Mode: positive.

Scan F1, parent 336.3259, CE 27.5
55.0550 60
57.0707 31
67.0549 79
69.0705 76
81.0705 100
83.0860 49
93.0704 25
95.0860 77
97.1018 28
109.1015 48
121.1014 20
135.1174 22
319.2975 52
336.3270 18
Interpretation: Fragment formulas: 95.0860 C7H11+, 83.0860 C6H11+, 81.0705 C6H9+, 69.0705 C5H9+, 67.0549 C5H7+, 55.0550 C4H7+. A weak lead: FA 22:2 amide, C22H41NO, [M+H]+.

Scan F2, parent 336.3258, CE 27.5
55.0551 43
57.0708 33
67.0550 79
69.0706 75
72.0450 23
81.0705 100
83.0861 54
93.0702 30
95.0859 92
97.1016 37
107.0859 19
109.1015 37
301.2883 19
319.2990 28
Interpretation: Main product ions: 95.0859 C7H11+, 83.0861 C6H11+, 81.0705 C6H9+, 69.0706 C5H9+, 67.0550 C5H7+, 55.0551 C4H7+. A weak lead: FA 22:2 amide, C22H41NO, [M+H]+.

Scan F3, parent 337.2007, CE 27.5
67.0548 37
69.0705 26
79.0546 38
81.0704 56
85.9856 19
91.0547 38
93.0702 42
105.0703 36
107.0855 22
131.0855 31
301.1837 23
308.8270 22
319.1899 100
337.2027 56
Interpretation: Precursor loses H2O to 319.1899. Main product ions: 93.0702 C7H9+, 81.0704 C6H9+, 79.0546 C6H7+. Ion formula C19H29O5+; adduct and structure open.

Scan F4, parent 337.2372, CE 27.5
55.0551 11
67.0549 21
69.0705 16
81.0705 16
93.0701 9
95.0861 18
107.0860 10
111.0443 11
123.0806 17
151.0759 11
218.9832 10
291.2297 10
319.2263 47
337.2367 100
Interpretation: Precursor loses H2O to 319.2263. Assigned ions: 123.0806 C8H11O+, 95.0861 C7H11+, 67.0549 C5H7+. Ion formula C20H33O4+; adduct and structure open.

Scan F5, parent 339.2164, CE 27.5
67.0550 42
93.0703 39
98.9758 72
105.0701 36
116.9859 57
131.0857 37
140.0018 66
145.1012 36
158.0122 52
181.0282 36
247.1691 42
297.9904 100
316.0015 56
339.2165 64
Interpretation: Peaks explained: 247.1691 C16H23O2+, 131.0857 C10H11+, 93.0703 C7H9+, 67.0550 C5H7+. Likely formula C19H30O5 ([M+H]+, ion C19H31O5+).

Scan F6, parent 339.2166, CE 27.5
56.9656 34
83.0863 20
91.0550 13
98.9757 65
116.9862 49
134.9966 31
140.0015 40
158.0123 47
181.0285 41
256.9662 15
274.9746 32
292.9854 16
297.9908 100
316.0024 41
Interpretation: Likely formula C19H30O5 ([M+H]+, ion C19H31O5+). Much of the strong signal is not assigned to this ion.

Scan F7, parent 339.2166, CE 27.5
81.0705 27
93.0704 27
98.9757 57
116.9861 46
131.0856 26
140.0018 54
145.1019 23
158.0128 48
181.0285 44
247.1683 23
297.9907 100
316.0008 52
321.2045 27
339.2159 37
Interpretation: Main product ions: 145.1019 C11H13+, 131.0856 C10H11+, 93.0704 C7H9+, 81.0705 C6H9+. Likely formula C19H30O5 ([M+H]+, ion C19H31O5+).

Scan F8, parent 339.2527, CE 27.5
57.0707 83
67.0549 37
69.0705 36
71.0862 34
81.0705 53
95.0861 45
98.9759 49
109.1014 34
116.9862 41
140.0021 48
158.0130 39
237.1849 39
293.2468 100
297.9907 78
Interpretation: Low-mass fragments fit 95.0861 C7H11+, 81.0705 C6H9+, 71.0862 C5H11+, 69.0705 C5H9+, 67.0549 C5H7+.

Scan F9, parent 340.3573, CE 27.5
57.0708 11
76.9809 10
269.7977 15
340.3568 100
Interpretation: Best ion formula, uncertain: C22H46NO+.

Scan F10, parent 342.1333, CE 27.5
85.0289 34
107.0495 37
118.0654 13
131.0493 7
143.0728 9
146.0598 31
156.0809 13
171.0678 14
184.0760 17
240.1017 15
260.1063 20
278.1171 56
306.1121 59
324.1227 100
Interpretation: Precursor loses H2O to 324.1227, 2 H2O to 306.1121, CH2O2 + H2O to 278.1171. Peaks explained: 240.1017 C15H14NO2+, 184.0760 C12H10NO+, 156.0809 C11H10N+, 146.0598 C9H8NO+, 107.0495 C7H7O+, 85.0289 C4H5O2+. Likely formula C19H19NO5 ([M+H]+, ion C19H20NO5+).

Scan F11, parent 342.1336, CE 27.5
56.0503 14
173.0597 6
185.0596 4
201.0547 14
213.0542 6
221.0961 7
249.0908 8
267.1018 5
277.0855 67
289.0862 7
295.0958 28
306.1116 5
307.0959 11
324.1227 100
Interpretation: Fragment formulas: 289.0862 C19H13O3+, 249.0908 C17H13O2+, 221.0961 C16H13O+, 201.0547 C12H9O3+, 173.0597 C11H9O2+, 56.0503 C3H6N+. Likely formula C19H19NO5 ([M+H]+, ion C19H20NO5+).

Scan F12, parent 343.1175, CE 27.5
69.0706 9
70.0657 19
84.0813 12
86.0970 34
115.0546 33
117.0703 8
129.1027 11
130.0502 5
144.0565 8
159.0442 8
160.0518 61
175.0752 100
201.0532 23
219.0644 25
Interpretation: Low-mass fragments fit 129.1027 C6H13N2O+, 115.0546 C9H7+, 86.0970 C5H12N+, 84.0813 C5H10N+, 70.0657 C4H8N+.

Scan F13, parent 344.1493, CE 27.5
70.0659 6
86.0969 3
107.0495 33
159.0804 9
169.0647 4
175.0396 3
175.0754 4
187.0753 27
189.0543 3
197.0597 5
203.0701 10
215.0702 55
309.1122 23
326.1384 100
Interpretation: Precursor loses H2O + NH3 to 309.1122. Fragment formulas: 309.1122 C19H17O4+, 215.0702 C13H11O3+, 187.0753 C12H11O2+, 107.0495 C7H7O+. Ion formula C19H22NO5+; adduct and structure open.

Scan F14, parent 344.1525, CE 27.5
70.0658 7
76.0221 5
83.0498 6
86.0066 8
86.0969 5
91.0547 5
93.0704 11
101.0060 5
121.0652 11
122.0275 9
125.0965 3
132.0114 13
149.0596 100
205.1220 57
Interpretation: Main product ions: 205.1220 C13H17O2+, 149.0596 C9H9O2+. Best ion formula, uncertain: C16H26NO5S+.

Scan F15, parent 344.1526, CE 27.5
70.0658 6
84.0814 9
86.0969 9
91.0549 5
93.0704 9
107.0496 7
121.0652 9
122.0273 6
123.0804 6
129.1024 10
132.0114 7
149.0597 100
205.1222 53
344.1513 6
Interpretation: Best ion formula, uncertain: C16H26NO5S+.

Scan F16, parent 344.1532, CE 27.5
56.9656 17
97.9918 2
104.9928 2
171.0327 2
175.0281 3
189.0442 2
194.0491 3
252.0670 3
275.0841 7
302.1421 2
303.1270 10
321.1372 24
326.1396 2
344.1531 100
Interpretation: Probably not a sample metabolite as such: calcium adduct ion, CaC18H26NO3+.

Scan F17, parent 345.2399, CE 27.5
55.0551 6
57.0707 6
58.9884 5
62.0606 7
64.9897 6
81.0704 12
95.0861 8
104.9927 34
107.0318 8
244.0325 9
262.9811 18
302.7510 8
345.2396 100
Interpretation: Low-mass fragments fit 95.0861 C7H11+, 81.0704 C6H9+, 62.0606 C2H8NO+.

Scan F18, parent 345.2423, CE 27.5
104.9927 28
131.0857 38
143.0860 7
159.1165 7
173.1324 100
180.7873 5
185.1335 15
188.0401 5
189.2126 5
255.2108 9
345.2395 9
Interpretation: Peaks explained: 255.2108 C19H27+, 185.1335 C14H17+, 173.1324 C13H17+, 131.0857 C10H11+. Tentatively CC(C)c1ccc2c(c1)CCC1C(C)(C(=O)OCCO)CCCC21C or a related isomer (C22H32O3, [M+H]+).
Possible structures for C22H32O3 [M+H]+ (probability): CC(C)c1ccc2c(c1)CCC1C(C)(C(=O)OCCO)CCCC21C, p=0.36; not listed, p=0.64

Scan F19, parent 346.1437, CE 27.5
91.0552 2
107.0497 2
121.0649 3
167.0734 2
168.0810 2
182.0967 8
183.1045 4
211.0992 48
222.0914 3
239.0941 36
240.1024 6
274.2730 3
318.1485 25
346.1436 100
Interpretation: Peaks explained: 240.1024 C15H14NO2+, 222.0914 C15H12NO+, 182.0967 C13H12N+, 121.0649 C8H9O+. Likely formula C22H19NO3 ([M+H]+, ion C22H20NO3+).
Possible structures for C22H19NO3 [M+H]+ (probability): (4-methylphenyl) 4-[(4-methoxyphenyl)iminomethyl]benzoate, COc1ccc(N=Cc2ccc(C(=O)Oc3ccc(C)cc3)cc2)cc1, p=0.10; Cc1ccc(N=Cc2ccc(OCc3ccc(C(=O)O)cc3)cc2)cc1, p=0.07; not listed, p=0.83

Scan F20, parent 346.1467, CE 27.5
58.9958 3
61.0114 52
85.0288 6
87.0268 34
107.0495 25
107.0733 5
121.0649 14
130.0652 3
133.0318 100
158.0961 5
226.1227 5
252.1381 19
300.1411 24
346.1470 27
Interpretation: Precursor loses CH2O2 to 300.1411. Peaks explained: 133.0318 C5H9O2S+, 107.0495 C7H7O+, 87.0268 C4H7S+, 61.0114 C2H5S+. Likely formula C19H23NO3S ([M+H]+, ion C19H24NO3S+).

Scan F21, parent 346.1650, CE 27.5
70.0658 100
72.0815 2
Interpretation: Best ion formula, uncertain: C19H24NO5+.

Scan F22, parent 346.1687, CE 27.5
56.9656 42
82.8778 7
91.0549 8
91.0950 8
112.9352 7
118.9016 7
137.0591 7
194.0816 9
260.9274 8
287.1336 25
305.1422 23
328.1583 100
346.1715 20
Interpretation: Precursor loses H2O to 328.1583. Low-mass fragments fit 91.0549 C7H7+.

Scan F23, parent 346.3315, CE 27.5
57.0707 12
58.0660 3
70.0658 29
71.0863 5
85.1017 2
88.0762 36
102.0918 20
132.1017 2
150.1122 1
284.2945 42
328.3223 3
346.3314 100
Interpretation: Main product ions: 102.0918 C5H12NO+, 88.0762 C4H10NO+, 70.0658 C4H8N+, 57.0707 C4H9+. Ion formula C20H44NO3+; adduct and structure open.

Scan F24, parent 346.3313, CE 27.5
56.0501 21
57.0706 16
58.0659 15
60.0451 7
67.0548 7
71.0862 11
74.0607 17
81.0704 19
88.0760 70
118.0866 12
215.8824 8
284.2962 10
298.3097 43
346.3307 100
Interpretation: Assigned ions: 88.0760 C4H10NO+, 81.0704 C6H9+, 74.0607 C3H8NO+, 56.0501 C3H6N+. Tentatively N,N-bis(2-hydroxyethyl)hexadecan-1-amine oxide, CCCCCCCCCCCCCCCC[N+]([O-])(CCO)CCO or a related isomer (C20H43NO3, [M+H]+). Class: Organonitrogen compounds.
Possible structures for C20H43NO3 [M+H]+ (probability): N,N-bis(2-hydroxyethyl)hexadecan-1-amine oxide, CCCCCCCCCCCCCCCC[N+]([O-])(CCO)CCO, p=0.57; not listed, p=0.43

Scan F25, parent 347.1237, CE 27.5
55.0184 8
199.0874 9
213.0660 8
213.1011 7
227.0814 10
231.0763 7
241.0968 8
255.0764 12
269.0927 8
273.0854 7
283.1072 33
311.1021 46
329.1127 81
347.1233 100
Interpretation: Assigned ions: 255.0764 C14H11N2O3+, 241.0968 C14H13N2O2+, 227.0814 C13H11N2O2+, 199.0874 C12H11N2O+. Likely formula C17H18N2O6 ([M+H]+, ion C17H19N2O6+).

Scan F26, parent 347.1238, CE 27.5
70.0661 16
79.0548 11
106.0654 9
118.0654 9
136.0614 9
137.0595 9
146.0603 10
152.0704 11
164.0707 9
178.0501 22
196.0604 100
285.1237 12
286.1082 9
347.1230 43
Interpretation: Assigned ions: 196.0604 C9H10NO4+, 178.0501 C9H8NO3+, 70.0661 C4H8N+. Best ion formula, uncertain: C17H19N2O6+.
Possible structures for C17H18N2O6 [M+H]+ (probability): Miraxanthin V, O=C(O)C1=CC(=CC=NCCc2ccc(O)c(O)c2)CC(C(=O)O)N1, p=0.34; COC(=O)c1ccc(NC(=O)Cn2cc(OC)c(=O)cc2CO)cc1, p=0.04; not listed, p=0.62

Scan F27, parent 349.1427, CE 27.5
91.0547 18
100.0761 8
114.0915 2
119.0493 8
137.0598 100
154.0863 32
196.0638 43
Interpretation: Tentative formulas, best first: C14H25N2O6S+ (score 0.68, explains 91%). Top candidate: [M+H]+ of C14H24N2O6S. If C14H25N2O6S+: peaks explained: 196.0638 C6H14NO4S+, 154.0863 C8H12NO2+, 137.0598 C8H9O2+, 91.0547 C7H7+.

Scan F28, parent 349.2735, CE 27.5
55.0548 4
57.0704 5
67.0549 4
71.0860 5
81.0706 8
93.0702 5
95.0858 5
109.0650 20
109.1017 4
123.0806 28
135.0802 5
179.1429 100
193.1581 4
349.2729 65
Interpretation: Peaks explained: 179.1429 C12H19O+, 123.0806 C8H11O+, 109.0650 C7H9O+, 81.0706 C6H9+. Tentatively 12,15-Epoxy-13,14-dimethyleicosa-10,12,14-trienoic acid, CCCCCc1oc(C=CCCCCCCCCC(=O)O)c(C)c1C or a related isomer (C22H36O3, [M+H]+). Class: Fatty Acyls.
Possible structures for C22H36O3 [M+H]+ (probability): 12,15-Epoxy-13,14-dimethyleicosa-10,12,14-trienoic acid, CCCCCc1oc(C=CCCCCCCCCC(=O)O)c(C)c1C, p=0.55; not listed, p=0.45

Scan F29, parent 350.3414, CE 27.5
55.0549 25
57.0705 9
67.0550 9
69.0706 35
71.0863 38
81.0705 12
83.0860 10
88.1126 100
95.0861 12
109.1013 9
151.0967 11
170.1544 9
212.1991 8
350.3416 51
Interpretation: Main product ions: 88.1126 C5H14N+, 71.0863 C5H11+, 69.0706 C5H9+. Likely amylamine-C18:2, CCCCCC=CCC=CCCCCCCCC(=O)NCCCCC or a close isomer (C23H43NO, [M+H]+). Class: Fatty Acyls.
Possible structures for C23H43NO [M+H]+ (probability): amylamine-C18:2, CCCCCC=CCC=CCCCCCCCC(=O)NCCCCC, p=0.36; not listed, p=0.64

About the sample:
Source given for the study: Marchantia polymorpha
Mass spectrometer: Q Exactive
Data set: Reference metabolome of Marchantia polymorpha, several tissues, redundant spectra removed
